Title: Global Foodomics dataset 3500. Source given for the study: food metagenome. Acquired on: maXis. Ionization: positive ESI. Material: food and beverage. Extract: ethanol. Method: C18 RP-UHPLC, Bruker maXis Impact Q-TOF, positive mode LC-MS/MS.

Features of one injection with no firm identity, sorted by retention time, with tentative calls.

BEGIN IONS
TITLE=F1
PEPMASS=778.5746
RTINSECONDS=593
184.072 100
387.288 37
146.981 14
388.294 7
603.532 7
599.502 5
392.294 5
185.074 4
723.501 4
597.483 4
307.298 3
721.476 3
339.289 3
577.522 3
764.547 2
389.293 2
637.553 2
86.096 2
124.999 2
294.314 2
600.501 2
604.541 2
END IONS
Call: Ion formula probably C45H81NO7P+.

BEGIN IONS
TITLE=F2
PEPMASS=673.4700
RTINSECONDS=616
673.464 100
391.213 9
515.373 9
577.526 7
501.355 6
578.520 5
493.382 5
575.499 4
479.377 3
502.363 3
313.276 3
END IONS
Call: Ion formula probably C37H68O8P+. The selected precursor is its M+2 isotope peak.

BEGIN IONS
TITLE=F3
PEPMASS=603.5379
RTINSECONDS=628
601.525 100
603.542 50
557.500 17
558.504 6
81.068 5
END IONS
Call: Likely inorganic or metal-containing ion. (p = 0.80)

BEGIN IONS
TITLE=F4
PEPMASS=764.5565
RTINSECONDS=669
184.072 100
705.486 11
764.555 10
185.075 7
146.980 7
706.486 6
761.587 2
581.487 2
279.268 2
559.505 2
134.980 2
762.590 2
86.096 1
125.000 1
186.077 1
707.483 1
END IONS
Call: Ion formula probably C42H80NNaO7P+. (p = 0.64)

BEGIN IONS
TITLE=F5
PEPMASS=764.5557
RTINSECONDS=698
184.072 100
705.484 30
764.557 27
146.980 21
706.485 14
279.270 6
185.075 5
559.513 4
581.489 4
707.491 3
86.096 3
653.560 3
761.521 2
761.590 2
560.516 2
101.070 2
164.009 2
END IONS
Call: Ion formula probably C42H80NNaO7P+. (p = 0.64)

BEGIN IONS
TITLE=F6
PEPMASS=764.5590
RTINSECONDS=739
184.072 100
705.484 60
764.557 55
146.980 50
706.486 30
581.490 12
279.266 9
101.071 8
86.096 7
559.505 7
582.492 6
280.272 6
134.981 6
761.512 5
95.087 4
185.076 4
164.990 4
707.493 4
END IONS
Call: Ion formula probably C42H80NNaO7P+. (p = 0.64)

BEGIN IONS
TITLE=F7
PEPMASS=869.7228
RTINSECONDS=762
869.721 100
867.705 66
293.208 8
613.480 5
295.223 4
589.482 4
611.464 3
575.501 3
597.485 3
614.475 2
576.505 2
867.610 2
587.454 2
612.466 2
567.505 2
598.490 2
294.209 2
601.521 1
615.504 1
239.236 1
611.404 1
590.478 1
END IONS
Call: Ion formula probably C53H98NaO7+.
